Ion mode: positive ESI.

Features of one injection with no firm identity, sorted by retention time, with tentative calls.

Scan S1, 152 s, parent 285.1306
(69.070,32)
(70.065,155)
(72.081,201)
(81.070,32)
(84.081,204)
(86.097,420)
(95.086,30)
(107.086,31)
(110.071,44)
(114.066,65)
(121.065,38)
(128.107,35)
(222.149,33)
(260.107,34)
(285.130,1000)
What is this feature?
By mass alone: 128.107 C7H14NO+, 114.066 C4H8N3O+, 110.071 C5H8N3+, 107.086 C8H11+, 95.086 C7H11+, 86.097 C5H12N+, 84.081 C5H10N+, 81.070 C6H9+, 72.081 C4H10N+, 70.065 C4H8N+, 69.070 C5H9+. Possible markers: 86.097 (leucine or isoleucine immonium), 84.081 (lysine or pipecolate immonium), 70.065 (proline immonium). Ranked ion formulas (unconfirmed): C10H17N6O4+, score 0.38. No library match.

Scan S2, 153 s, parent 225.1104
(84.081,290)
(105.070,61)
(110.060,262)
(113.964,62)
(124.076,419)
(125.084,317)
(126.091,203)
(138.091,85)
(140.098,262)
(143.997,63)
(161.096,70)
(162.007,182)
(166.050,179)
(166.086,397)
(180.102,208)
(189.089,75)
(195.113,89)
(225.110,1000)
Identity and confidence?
Losses from the precursor: 2 H2O to 189.089. By mass alone: 105.070 C8H9+, 84.081 C5H10N+. Possible markers: 84.081 (lysine or pipecolate immonium). Formula: undetermined. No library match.

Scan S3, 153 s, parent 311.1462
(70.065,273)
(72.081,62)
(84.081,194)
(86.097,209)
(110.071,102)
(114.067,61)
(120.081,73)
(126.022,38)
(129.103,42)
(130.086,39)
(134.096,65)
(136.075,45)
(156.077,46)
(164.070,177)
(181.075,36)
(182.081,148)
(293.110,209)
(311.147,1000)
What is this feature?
By mass alone: 156.077 C6H10N3O2+, 134.096 C9H12N+, 130.086 C6H12NO2+, 129.103 C6H13N2O+, 120.081 C8H10N+, 110.071 C5H8N3+, 86.097 C5H12N+, 84.081 C5H10N+, 72.081 C4H10N+, 70.065 C4H8N+. Possible markers: 120.081 (phenylalanine immonium), 110.071 (histidine immonium), 86.097 (leucine or isoleucine immonium). Formula: undetermined. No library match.

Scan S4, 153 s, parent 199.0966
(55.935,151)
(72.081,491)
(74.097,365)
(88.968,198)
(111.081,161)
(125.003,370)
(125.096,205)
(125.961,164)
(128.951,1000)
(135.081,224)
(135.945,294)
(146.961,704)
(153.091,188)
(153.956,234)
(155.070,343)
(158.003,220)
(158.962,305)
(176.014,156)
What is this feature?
Ion C10H15O4+, likely [M+H]+ of C10H14O4; structure open. Some main peaks are unassigned, so the spectrum may be mixed.

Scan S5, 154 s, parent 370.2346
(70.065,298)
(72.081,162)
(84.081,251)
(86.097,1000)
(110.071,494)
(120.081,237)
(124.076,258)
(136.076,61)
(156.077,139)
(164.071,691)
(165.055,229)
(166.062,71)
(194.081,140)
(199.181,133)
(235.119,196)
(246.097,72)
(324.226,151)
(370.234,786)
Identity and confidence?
Tentative composition C18H32N3O5+. This scan alone may not settle the call.
Annotated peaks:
370.234: C18H32N3O5+ precursor
199.181: C11H23N2O+ loss of C7H9NO4
194.081: C10H12NO3+ loss of C8H20N2O2
166.062: C7H8N3O2+
165.055: C9H9O3+
164.071: C9H10NO2+
156.077: C6H10N3O2+
136.076: C8H10NO+
124.076: C7H10NO+
120.081: C8H10N+
110.071: C5H8N3+
86.097: C5H12N+
84.081: C5H10N+
72.081: C4H10N+
70.065: C4H8N+

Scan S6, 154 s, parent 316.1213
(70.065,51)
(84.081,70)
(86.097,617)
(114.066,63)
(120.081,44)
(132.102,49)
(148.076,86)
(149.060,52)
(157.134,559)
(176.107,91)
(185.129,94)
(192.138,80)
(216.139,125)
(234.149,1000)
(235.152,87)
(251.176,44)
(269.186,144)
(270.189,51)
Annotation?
By mass alone: 114.066 C4H8N3O+, 86.097 C5H12N+, 84.081 C5H10N+, 70.065 C4H8N+. Possible markers: 86.097 (leucine or isoleucine immonium). Formula: undetermined. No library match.

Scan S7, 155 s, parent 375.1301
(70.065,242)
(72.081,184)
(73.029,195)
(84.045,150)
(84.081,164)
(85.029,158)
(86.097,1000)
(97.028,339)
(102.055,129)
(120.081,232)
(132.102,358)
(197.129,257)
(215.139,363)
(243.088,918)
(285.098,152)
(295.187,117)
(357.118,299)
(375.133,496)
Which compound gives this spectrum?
Tentative composition C17H19N4O6+.
Possible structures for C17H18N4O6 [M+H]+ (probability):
Vitamin B2 aldehyde, Cc1cc2nc3c(=O)[nH]c(=O)nc-3n(CC(O)C(O)C(O)C=O)c2cc1C: 41%
Cc1cc2nc3c(=O)[nH]c(=O)nc-3n(CC3OC(O)C(O)C3O)c2cc1C: 11%
Cc1cc2nc3c(=O)[nH]c(=O)nc-3n(C3OCC(O)C(O)C3O)c2cc1C: 6%
not listed: 42%
Annotated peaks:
375.133: C17H19N4O6+ precursor
285.098: C14H13N4O3+ loss of C3H6O3
243.088: C12H11N4O2+ loss of C5H8O4
120.081: C8H10N+
102.055: C4H8NO2+
97.028: C5H5O2+
86.097: C5H12N+
85.029: C4H5O2+
84.081: C5H10N+
84.045: C4H6NO+
73.029: C3H5O2+
72.081: C4H10N+
70.065: C4H8N+

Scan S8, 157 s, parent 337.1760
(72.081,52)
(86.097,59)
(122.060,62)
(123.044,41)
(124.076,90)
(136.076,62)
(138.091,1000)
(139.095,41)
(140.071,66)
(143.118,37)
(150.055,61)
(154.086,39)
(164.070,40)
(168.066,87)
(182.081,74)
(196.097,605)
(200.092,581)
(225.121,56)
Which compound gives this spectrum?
Tentative composition C17H25N2O5+. Another ion of the same compound would help confirm this.
Annotated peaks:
200.092: C9H14NO4+ loss of C8H11NO
196.097: C10H14NO3+ loss of C7H11NO2
182.081: C9H12NO3+ loss of C8H13NO2
168.066: C8H10NO3+ loss of C9H15NO2
150.055: C8H8NO2+ loss of C9H17NO3
140.071: C7H10NO2+ loss of C10H15NO3
138.091: C8H12NO+ loss of C9H13NO4
136.076: C8H10NO+
124.076: C7H10NO+
123.044: C7H7O2+
122.060: C7H8NO+
86.097: C5H12N+
72.081: C4H10N+

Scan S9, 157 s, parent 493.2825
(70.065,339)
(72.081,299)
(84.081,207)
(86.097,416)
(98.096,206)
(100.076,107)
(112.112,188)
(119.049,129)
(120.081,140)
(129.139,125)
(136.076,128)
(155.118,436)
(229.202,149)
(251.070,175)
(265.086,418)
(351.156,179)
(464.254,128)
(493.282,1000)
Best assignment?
Tentative composition C28H37N4O4+.
Possible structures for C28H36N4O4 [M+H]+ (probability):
O=C1C2c3cc(ccc3OC2c2ccc(O)cc2)C2CC(O)=NCCCN1CCCCNCCCN2: 21%
not listed: 79%
Annotated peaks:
493.282: C28H37N4O4+ precursor
464.254: C27H34N3O4+ loss of CH3N
265.086: C17H13O3+
251.070: C16H11O3+
229.202: C11H25N4O+
155.118: C8H15N2O+
136.076: C8H10NO+
129.139: C7H17N2+
120.081: C8H10N+
119.049: C8H7O+
112.112: C7H14N+
100.076: C5H10NO+
98.096: C6H12N+
86.097: C5H12N+
84.081: C5H10N+
72.081: C4H10N+
70.065: C4H8N+

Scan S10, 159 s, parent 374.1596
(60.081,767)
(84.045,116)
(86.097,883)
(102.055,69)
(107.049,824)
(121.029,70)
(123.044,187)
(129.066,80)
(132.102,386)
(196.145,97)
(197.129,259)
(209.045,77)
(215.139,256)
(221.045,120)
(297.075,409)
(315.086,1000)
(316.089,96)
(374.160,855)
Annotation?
Ion C20H24NO6+, likely [M+H]+ of C20H23NO6; structure open.
Annotated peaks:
374.160: C20H24NO6+ precursor
315.086: C17H15O6+ loss of C3H9N
297.075: C17H13O5+ loss of C3H11NO
221.045: C11H9O5+ loss of C9H15NO
209.045: C10H9O5+ loss of C10H15NO
132.102: C6H14NO2+
123.044: C7H7O2+
121.029: C7H5O2+
107.049: C7H7O+
102.055: C4H8NO2+
86.097: C5H12N+
84.045: C4H6NO+
60.081: C3H10N+

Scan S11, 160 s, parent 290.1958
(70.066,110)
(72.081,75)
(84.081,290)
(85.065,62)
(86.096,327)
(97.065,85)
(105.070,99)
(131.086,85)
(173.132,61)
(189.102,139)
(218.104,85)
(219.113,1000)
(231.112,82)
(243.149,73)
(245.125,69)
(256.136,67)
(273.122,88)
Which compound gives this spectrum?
By mass alone: 131.086 C10H11+, 97.065 C6H9O+, 86.096 C5H12N+, 85.065 C5H9O+, 84.081 C5H10N+, 72.081 C4H10N+, 70.066 C4H8N+. Possible markers: 86.096 (leucine or isoleucine immonium), 84.081 (lysine or pipecolate immonium). Formula: undetermined. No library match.

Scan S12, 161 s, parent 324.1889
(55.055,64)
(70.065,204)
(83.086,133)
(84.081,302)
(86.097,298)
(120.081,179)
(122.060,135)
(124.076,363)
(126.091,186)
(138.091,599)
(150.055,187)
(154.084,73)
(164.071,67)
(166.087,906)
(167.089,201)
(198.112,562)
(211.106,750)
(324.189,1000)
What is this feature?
Tentative composition C14H27N3NaO4+.
Annotated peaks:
324.189: C14H27N3NaO4+ precursor
211.106: C8H16N2NaO3+ loss of C6H11NO
198.112: C10H16NO3+ loss of C4H11N2NaO
166.087: C9H12NO2+ loss of C5H15N2NaO2
164.071: C9H10NO2+ loss of C5H17N2NaO2
154.084: C6H13NNaO2+ loss of C8H14N2O2
150.055: C8H8NO2+ loss of C6H19N2NaO2
138.091: C8H12NO+ loss of C6H15N2NaO3
126.091: C7H12NO+ loss of C7H15N2NaO3
124.076: C7H10NO+
122.060: C7H8NO+
120.081: C8H10N+
86.097: C5H12N+
84.081: C5H10N+
83.086: C6H11+
70.065: C4H8N+
55.055: C4H7+

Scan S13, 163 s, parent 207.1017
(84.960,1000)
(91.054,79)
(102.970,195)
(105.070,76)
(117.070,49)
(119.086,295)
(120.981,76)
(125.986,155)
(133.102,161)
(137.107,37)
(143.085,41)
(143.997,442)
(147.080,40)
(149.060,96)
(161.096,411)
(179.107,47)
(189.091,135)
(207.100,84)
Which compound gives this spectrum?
The ion is C12H15O3+. Some main peaks are unassigned, so the spectrum may be mixed.

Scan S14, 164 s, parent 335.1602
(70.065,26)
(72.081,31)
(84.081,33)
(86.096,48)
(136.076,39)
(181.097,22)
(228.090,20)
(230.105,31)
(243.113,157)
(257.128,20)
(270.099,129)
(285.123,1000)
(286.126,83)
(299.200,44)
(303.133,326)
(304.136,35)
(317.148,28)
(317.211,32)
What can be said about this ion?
Ion C17H23N2O5+, likely [M+H]+ of C17H22N2O5; structure open.
Annotated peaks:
303.133: C16H19N2O4+ loss of CH4O
285.123: C16H17N2O3+ loss of CH6O2
270.099: C15H14N2O3+•
243.113: C14H15N2O2+ loss of C3H8O3
86.096: C5H12N+

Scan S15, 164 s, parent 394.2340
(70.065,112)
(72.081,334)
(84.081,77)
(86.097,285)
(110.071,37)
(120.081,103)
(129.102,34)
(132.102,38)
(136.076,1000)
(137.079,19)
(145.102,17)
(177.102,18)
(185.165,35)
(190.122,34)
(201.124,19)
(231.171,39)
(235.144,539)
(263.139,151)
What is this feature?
Ion C20H32N3O5+, likely [M+H]+ of C20H31N3O5; structure open.
Possible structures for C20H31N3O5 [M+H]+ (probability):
Tyr-Val-Leu, CC(C)CC(NC(=O)C(NC(=O)C(N)Cc1ccc(O)cc1)C(C)C)C(=O)O: 7%
Val-Tyr-Ile, CCC(C)C(NC(=O)C(Cc1ccc(O)cc1)NC(=O)C(N)C(C)C)C(=O)O: 3%
not listed: 90%
Annotated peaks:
263.139: C14H19N2O3+ loss of C6H13NO2
235.144: C13H19N2O2+ loss of C7H13NO3
136.076: C8H10NO+
120.081: C8H10N+
86.097: C5H12N+
84.081: C5H10N+
72.081: C4H10N+
70.065: C4H8N+

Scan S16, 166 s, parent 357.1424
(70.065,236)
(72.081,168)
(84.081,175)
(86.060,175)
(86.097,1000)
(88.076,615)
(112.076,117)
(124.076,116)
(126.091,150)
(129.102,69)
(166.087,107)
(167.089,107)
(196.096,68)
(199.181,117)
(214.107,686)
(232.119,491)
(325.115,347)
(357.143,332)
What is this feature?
Tentative composition C17H22N2NaO5+. Another ion of the same compound would help confirm this.
Annotated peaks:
357.143: C17H22N2NaO5+ precursor
325.115: C16H18N2NaO4+ loss of CH4O
232.119: C10H18NO5+ loss of C7H4NNa
214.107: C10H16NO4+ loss of C7H6NNaO
196.096: C8H15NNaO3+ loss of C9H7NO2
166.087: C9H12NO2+ loss of C8H10NNaO3
129.102: C6H13N2O+
126.091: C7H12NO+
124.076: C7H10NO+
112.076: C6H10NO+
88.076: C4H10NO+
86.097: C5H12N+
86.060: C4H8NO+
84.081: C5H10N+
72.081: C4H10N+
70.065: C4H8N+

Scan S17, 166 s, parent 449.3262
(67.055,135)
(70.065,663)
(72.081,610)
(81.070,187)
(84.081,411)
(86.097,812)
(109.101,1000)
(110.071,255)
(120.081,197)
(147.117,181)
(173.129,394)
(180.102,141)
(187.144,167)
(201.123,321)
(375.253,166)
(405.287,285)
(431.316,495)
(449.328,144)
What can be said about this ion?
Losses from the precursor: H2O to 431.316. By mass alone: 173.129 C8H17N2O2+, 147.117 C11H15+, 120.081 C8H10N+, 110.071 C5H8N3+, 109.101 C8H13+, 86.097 C5H12N+, 84.081 C5H10N+, 81.070 C6H9+, 72.081 C4H10N+, 70.065 C4H8N+, 67.055 C5H7+. Possible markers: 120.081 (phenylalanine immonium), 110.071 (histidine immonium), 86.097 (leucine or isoleucine immonium). Formula: undetermined. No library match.

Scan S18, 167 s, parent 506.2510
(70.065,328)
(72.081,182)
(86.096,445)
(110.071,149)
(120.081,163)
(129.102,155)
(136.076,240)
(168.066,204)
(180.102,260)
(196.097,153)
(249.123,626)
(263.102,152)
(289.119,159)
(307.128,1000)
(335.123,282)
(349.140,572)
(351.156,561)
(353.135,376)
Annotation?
By mass alone: 168.066 C8H10NO3+, 136.076 C8H10NO+, 120.081 C8H10N+, 110.071 C5H8N3+, 86.096 C5H12N+, 72.081 C4H10N+, 70.065 C4H8N+. Possible markers: 136.076 (tyrosine immonium), 120.081 (phenylalanine immonium), 86.096 (leucine or isoleucine immonium). Formula: undetermined. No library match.

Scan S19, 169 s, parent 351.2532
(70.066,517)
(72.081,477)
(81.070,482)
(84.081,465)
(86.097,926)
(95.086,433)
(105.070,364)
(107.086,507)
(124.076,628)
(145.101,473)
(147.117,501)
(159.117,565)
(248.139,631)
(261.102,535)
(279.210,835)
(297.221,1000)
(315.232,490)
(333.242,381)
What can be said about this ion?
Losses from the precursor: H2O to 333.242, 2 H2O to 315.232, 3 H2O to 297.221. By mass alone: 159.117 C12H15+, 147.117 C11H15+, 145.101 C11H13+, 124.076 C7H10NO+, 107.086 C8H11+, 105.070 C8H9+, 95.086 C7H11+, 86.097 C5H12N+, 84.081 C5H10N+, 81.070 C6H9+, 72.081 C4H10N+, 70.066 C4H8N+. Possible markers: 86.097 (leucine or isoleucine immonium), 84.081 (lysine or pipecolate immonium), 70.066 (proline immonium). Formula: undetermined. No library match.

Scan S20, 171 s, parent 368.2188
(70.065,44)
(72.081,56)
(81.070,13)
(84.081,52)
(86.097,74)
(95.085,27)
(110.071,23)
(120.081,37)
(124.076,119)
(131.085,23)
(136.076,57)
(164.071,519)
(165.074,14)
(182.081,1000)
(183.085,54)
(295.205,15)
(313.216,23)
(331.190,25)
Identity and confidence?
Tentative composition C18H30N3O5+. Another ion of the same compound would help confirm this.
Annotated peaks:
182.081: C9H12NO3+ loss of C9H18N2O2
164.071: C9H10NO2+
136.076: C8H10NO+
124.076: C7H10NO+
86.097: C5H12N+
84.081: C5H10N+
72.081: C4H10N+
70.065: C4H8N+

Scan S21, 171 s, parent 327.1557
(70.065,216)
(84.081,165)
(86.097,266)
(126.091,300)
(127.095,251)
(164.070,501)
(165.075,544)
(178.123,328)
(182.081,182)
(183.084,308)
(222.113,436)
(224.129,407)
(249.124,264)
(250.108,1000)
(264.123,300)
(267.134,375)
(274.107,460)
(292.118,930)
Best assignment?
Losses from the precursor: H2O + NH3 to 292.118, C2H4O2 to 267.134. By mass alone: 126.091 C7H12NO+, 86.097 C5H12N+, 84.081 C5H10N+, 70.065 C4H8N+. Possible markers: 86.097 (leucine or isoleucine immonium), 84.081 (lysine or pipecolate immonium), 70.065 (proline immonium). Formula: undetermined. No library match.

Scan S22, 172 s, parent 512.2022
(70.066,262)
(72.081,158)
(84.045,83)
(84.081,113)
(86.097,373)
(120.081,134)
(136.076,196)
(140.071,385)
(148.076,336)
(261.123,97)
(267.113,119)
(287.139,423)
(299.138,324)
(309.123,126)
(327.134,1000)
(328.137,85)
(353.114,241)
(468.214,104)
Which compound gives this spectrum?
Tentative composition C26H30N3O8+.
Annotated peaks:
468.214: C25H30N3O6+ loss of CO2
353.114: C19H17N2O5+ loss of C7H13NO3
327.134: C18H19N2O4+ loss of C8H11NO4
309.123: C18H17N2O3+
299.138: C17H19N2O3+
287.139: C16H19N2O3+
267.113: C16H15N2O2+
261.123: C14H17N2O3+
148.076: C9H10NO+
140.071: C7H10NO2+
136.076: C8H10NO+
120.081: C8H10N+
86.097: C5H12N+
84.081: C5H10N+
84.045: C4H6NO+
72.081: C4H10N+
70.066: C4H8N+

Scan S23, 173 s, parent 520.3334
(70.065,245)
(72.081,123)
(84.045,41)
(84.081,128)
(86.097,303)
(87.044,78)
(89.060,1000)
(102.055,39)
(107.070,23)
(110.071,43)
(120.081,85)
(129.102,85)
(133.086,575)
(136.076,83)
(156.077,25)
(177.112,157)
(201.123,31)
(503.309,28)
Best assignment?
Tentative composition C22H50NO12+. Class: Organooxygen compounds.
Annotated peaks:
177.112: C8H17O4+
133.086: C6H13O3+
89.060: C4H9O2+
87.044: C4H7O2+

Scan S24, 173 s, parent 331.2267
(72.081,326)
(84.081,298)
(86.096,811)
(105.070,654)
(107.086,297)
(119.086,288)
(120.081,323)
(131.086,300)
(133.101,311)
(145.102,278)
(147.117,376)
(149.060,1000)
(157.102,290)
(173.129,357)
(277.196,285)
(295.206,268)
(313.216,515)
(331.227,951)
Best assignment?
Losses from the precursor: H2O to 313.216, 2 H2O to 295.206, 3 H2O to 277.196. By mass alone: 157.102 C12H13+, 147.117 C11H15+, 145.102 C11H13+, 133.101 C10H13+, 131.086 C10H11+, 120.081 C8H10N+, 119.086 C9H11+, 107.086 C8H11+, 105.070 C8H9+, 86.096 C5H12N+, 84.081 C5H10N+, 72.081 C4H10N+. Possible markers: 120.081 (phenylalanine immonium), 86.096 (leucine or isoleucine immonium), 84.081 (lysine or pipecolate immonium). Formula: undetermined. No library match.

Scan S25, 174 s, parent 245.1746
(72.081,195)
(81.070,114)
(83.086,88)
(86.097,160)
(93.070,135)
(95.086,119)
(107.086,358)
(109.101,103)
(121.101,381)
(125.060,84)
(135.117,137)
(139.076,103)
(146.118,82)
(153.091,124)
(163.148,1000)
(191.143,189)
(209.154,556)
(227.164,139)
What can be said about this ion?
Losses from the precursor: H2O to 227.164, 2 H2O to 209.154, 3 H2O to 191.143. By mass alone: 109.101 C8H13+, 95.086 C7H11+, 86.097 C5H12N+, 83.086 C6H11+, 81.070 C6H9+, 72.081 C4H10N+. Possible markers: 86.097 (leucine or isoleucine immonium). Formula: undetermined. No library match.
